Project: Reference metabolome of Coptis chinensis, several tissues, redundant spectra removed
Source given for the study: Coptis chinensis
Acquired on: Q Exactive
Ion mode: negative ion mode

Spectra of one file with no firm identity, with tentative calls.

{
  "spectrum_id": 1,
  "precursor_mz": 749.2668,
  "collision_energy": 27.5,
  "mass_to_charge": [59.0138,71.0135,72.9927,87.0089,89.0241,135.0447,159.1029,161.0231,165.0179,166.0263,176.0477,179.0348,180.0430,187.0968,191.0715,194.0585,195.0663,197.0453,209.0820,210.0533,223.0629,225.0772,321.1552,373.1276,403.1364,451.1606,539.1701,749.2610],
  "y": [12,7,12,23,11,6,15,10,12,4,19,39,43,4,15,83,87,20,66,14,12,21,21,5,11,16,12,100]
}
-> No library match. No confident formula. Low-mass fragments fit 159.1029 C8H15O3-, 89.0241 C3H5O3-, 87.0089 C3H3O3-, 72.9927 C2HO3-, 71.0135 C3H3O2-, 59.0138 C2H3O2-.

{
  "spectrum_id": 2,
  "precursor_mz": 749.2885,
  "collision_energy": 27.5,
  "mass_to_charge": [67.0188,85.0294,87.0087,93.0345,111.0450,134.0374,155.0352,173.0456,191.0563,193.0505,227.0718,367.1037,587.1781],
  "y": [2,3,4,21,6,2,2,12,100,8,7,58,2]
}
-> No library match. Ranked ion formulas (unconfirmed): C33H49O19- (97% of fragment height). Assuming C33H49O19-: peaks explained: 367.1037 C17H19O9-, 227.0718 C14H11O3-, 193.0505 C10H9O4-, 191.0563 C7H11O6-, 173.0456 C7H9O5-, 111.0450 C6H7O2-, 93.0345 C6H5O-, 87.0087 C3H3O3-.

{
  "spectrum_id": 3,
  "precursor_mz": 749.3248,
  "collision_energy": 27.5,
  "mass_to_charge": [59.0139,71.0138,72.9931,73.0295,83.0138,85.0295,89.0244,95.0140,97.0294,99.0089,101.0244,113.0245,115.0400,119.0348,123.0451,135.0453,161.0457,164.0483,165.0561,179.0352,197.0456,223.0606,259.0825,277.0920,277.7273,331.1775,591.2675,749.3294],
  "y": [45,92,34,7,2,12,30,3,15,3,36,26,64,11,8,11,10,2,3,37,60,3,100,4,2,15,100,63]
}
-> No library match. Ranked ion formulas (unconfirmed): C34H53O18- (100% of fragment height); C45H50O8P- (100% of fragment height). Assuming C34H53O18-: peaks explained: 591.2675 C27H43O14-, 331.1775 C16H27O7-, 277.0920 C11H17O8-, 259.0825 C11H15O7-, 197.0456 C9H9O5-, 179.0352 C9H7O4-, 161.0457 C6H9O5-, 135.0453 C8H7O2-, 123.0451 C7H7O2-, 119.0348 C4H7O4-, 115.0400 C5H7O3-, 113.0245 C5H5O3-, 101.0244 C4H5O3-, 97.0294 C5H5O2-, 89.0244 C3H5O3-, 85.0295 C4H5O2-, 73.0295 C3H5O2-, 72.9931 C2HO3-, 71.0138 C3H3O2-, 59.0139 C2H3O2-.

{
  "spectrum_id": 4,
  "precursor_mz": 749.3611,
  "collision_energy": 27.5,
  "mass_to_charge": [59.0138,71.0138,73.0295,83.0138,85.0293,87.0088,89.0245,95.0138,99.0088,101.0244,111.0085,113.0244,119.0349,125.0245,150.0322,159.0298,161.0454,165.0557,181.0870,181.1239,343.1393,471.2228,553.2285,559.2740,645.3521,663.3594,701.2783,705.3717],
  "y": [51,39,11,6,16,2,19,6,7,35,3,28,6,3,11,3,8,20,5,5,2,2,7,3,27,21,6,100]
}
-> Ion C35H57O17-, likely [M-H]- of C35H58O17; structure open. (p = 0.70).
Fragment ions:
- 59.0138 C2H3O2-
- 71.0138 C3H3O2-
- 73.0295 C3H5O2-
- 83.0138 C4H3O2-
- 85.0293 C4H5O2-
- 89.0245 C3H5O3-
- 95.0138 C5H3O2-
- 99.0088 C4H3O3-
- 101.0244 C4H5O3-
- 113.0244 C5H5O3-
- 119.0349 C4H7O4-
- 150.0322 C8H6O3-•
- 161.0454 C6H9O5-
- 165.0557 C9H9O3-
- 181.0870 C10H13O3-
- 181.1239 C11H17O2-
- 645.3521 C32H53O13-
- 663.3594 C32H55O14- (C3H2O3 lost)
- 705.3717 C34H57O15- (CO2 lost)

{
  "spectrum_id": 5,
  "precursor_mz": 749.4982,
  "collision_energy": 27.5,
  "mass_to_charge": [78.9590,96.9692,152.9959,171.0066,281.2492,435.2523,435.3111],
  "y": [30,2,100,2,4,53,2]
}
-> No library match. Ranked ion formulas (unconfirmed): C39H74O11P- (97% of fragment height); C40H70N4O7P- (94% of fragment height). If right, neutral C39H75O11P, [M-H]-. Assuming C39H74O11P-: assigned ions: 435.2523 C21H40O7P-, 152.9959 C3H6O5P-, 78.9590 O3P-.

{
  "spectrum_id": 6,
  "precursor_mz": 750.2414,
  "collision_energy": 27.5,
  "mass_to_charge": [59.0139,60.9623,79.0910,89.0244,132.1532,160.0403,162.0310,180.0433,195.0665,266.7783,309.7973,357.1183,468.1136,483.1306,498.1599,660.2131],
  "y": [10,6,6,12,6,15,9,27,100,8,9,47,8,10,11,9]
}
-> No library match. No confident formula. Low-mass fragments fit 89.0244 C3H5O3-, 59.0139 C2H3O2-.

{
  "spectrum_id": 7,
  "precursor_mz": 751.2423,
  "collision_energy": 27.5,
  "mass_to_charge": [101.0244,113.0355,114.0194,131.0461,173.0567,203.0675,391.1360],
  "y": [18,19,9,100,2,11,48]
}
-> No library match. Ranked ion formulas (unconfirmed): C30H43N2O20- (100% of fragment height). Low-mass fragments fit 114.0194 C4H4NO3-, 113.0355 C4H5N2O2-, 101.0244 C4H5O3-.

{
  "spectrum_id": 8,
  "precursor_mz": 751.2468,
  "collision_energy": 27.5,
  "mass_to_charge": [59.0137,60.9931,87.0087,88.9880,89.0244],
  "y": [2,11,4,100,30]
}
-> Tentative composition C35H43O18-. (p = 0.52).
Fragment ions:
- 60.9931 CHO3-
- 88.9880 C2HO4-
- 89.0244 C3H5O3-

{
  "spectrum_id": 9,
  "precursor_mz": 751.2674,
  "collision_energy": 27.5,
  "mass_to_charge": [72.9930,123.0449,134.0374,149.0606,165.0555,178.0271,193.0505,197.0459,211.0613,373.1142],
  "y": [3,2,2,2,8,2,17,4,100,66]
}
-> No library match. Ranked ion formulas (unconfirmed): C32H47O20- (100% of fragment height). Assuming C32H47O20-: peaks explained: 373.1142 C16H21O10-, 211.0613 C10H11O5-, 193.0505 C10H9O4-, 165.0555 C9H9O3-.

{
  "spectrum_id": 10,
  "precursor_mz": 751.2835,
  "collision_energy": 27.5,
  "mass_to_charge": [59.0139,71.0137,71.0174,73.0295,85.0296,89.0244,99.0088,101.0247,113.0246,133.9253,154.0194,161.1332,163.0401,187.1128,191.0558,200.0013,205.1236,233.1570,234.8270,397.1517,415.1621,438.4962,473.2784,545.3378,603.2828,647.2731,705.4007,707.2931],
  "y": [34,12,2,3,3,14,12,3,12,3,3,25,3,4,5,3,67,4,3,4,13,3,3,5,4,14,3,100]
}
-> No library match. Ranked ion formulas (unconfirmed): C36H47O17- (89% of fragment height). If right, neutral C36H48O17, [M-H]-. Assuming C36H47O17-: main product ions: 707.2931 C35H47O15-, 647.2731 C33H43O13-, 415.1621 C19H27O10-, 397.1517 C19H25O9-, 205.1236 C13H17O2-, 191.0558 C7H11O6-, 161.1332 C12H17-, 113.0246 C5H5O3-, 99.0088 C4H3O3-, 89.0244 C3H5O3-, 71.0137 C3H3O2-, 59.0139 C2H3O2-. Mass differences fit CO2 to 707.2931.

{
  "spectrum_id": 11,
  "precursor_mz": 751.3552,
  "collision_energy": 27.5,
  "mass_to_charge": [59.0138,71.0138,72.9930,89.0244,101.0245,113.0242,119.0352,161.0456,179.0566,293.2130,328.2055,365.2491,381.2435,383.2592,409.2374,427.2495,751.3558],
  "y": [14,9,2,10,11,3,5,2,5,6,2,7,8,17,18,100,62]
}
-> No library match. Ranked ion formulas (unconfirmed): C38H55O15- (91% of fragment height). If right, neutral C38H56O15, [M-H]-. Assuming C38H55O15-: fragments: 427.2495 C26H35O5-, 409.2374 C26H33O4-, 383.2592 C25H35O3-, 381.2435 C25H33O3-, 365.2491 C25H33O2-, 293.2130 C18H29O3-, 179.0566 C6H11O6-, 119.0352 C4H7O4-, 101.0245 C4H5O3-, 89.0244 C3H5O3-, 71.0138 C3H3O2-, 59.0138 C2H3O2-. Mass differences fit C12H20O10 to 427.2495.

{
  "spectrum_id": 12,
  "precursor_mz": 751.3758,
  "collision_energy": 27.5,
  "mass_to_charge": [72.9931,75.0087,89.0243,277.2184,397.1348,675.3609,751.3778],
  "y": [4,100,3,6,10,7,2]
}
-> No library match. Ranked ion formulas (unconfirmed): C35H59O17- (100% of fragment height). Assuming C35H59O17-: fragments: 675.3609 C33H55O14-, 397.1348 C15H25O12-, 277.2184 C18H29O2-, 75.0087 C2H3O3-, 72.9931 C2HO3-.

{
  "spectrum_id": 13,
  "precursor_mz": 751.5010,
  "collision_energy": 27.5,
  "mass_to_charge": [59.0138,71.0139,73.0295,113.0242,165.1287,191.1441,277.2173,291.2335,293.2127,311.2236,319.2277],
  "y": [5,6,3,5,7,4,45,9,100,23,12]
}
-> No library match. Ranked ion formulas (unconfirmed): C42H71O11- (96% of fragment height); C41H72N2O8P- (96% of fragment height). If right, neutral C42H72O11, [M-H]-. Assuming C42H71O11-: main product ions: 319.2277 C20H31O3-, 311.2236 C18H31O4-, 293.2127 C18H29O3-, 291.2335 C19H31O2-, 277.2173 C18H29O2-, 165.1287 C11H17O-, 113.0242 C5H5O3-, 71.0139 C3H3O2-, 59.0138 C2H3O2-.

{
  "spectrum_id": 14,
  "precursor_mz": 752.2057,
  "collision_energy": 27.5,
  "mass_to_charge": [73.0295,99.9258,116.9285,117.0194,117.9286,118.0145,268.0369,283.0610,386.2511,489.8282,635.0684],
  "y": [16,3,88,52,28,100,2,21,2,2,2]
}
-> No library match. No confident formula. Low-mass fragments fit 117.0194 C4H5O4-, 73.0295 C3H5O2-.

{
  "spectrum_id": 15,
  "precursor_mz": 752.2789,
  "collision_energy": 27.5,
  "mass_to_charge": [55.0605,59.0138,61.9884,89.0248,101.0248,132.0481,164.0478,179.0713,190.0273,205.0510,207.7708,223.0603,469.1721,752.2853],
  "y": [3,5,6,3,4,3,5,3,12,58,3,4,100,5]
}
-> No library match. Ranked ion formulas (unconfirmed): C35H46NO17- (83% of fragment height).
